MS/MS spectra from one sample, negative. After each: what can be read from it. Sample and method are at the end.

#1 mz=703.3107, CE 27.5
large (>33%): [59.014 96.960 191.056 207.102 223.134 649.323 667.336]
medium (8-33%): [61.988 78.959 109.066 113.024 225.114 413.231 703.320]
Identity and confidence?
Precursor loses HCl to 667.336. Low-mass fragments fit 113.024 C5H5O3-, 109.066 C7H9O-, 59.014 C2H3O2-. No formula scored well. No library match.

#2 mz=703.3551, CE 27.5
large (>33%): [207.103 [C12H15O3-] 209.118 [C12H17O3-]]
medium (8-33%): [59.014 [C2H3O2-] 61.988 101.025 [C4H5O3-] 109.066 [C7H9O-] 163.113 [C11H15O-] 225.113 [C12H17O4-] 227.129 [C12H19O4-] 253.093 [C9H17O8-] 461.203 [C21H33O11-] 635.307 [C33H47O12- loss of CH8O3] 653.318 [C33H49O13- loss of CH6O2] 671.329 [C33H51O14- loss of CH4O]]
Identity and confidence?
Tentative composition C34H55O15-.

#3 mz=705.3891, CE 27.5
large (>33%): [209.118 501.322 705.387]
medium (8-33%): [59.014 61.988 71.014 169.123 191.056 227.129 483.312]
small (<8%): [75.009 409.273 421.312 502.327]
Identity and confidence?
Low-mass fragments fit 169.123 C10H17O2-, 75.009 C2H3O3-, 71.014 C3H3O2-, 59.014 C2H3O2-. Tentative formulas, best first: C37H58N2O9P- (96% of fragment height). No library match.

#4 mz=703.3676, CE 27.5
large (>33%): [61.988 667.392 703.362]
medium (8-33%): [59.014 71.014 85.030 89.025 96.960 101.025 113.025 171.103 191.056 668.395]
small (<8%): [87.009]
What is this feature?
Precursor loses HCl to 667.392. Low-mass fragments fit 171.103 C9H15O3-, 113.025 C5H5O3-, 101.025 C4H5O3-, 89.025 C3H5O3-, 87.009 C3H3O3-, 85.030 C4H5O2-, 71.014 C3H3O2-, 59.014 C2H3O2-. No formula scored well. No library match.

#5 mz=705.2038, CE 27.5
large (>33%): [151.004 178.999 361.072 [C21H13O6-] 379.082 [C21H15O7-] 705.201 [precursor]]
medium (8-33%): [59.014 [C2H3O2-] 65.003 [C4HO-] 83.014 [C4H3O2-] 107.014 152.012 [C7H4O4-•] 191.056 [C7H11O6-] 333.077 [C20H13O5-] 353.065 378.074]
Best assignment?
Likely formula C33H38O17 ([M-H]-, ion C33H37O17-).

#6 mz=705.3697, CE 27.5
large (>33%): [209.118 [C12H17O3-]]
medium (8-33%): [59.014 [C2H3O2-] 61.988 71.014 [C3H3O2-] 96.960 191.057 [C7H11O6-] 227.129 [C12H19O4-]]
small (<8%): [83.050 [C5H7O-] 85.030 [C4H5O2-] 89.025 [C3H5O3-] 101.025 [C4H5O3-] 163.113 [C11H15O-] 210.122 253.093 [C9H17O8-]]
Identity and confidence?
Tentative composition C34H57O15-.

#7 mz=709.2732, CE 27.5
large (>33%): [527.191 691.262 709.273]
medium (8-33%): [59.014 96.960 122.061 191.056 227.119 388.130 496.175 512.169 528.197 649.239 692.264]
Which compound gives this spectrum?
Low-mass fragments fit 122.061 C7H8NO-, 59.014 C2H3O2-. No formula scored well. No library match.

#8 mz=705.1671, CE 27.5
large (>33%): [191.056 [C7H11O6-] 339.051 [C18H11O7-] 513.104 [C25H21O12-]]
medium (8-33%): [93.035 [C6H5O-] 133.030 [C8H5O2-] 161.024 [C9H5O3-] 267.066 [C16H11O4-] 295.061 [C17H11O5-] 340.053 514.107]
small (<8%): [85.030 [C4H5O2-] 173.046 [C7H9O5-] 177.019 [C9H5O4-] 251.071 [C16H11O3-]]
Identity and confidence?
Tentative composition C32H33O18-.

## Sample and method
Organism listed for the study: Ilex latifolia
Instrument: Q Exactive
Title: Reference metabolome of Ilex latifolia, several tissues, redundant spectra removed
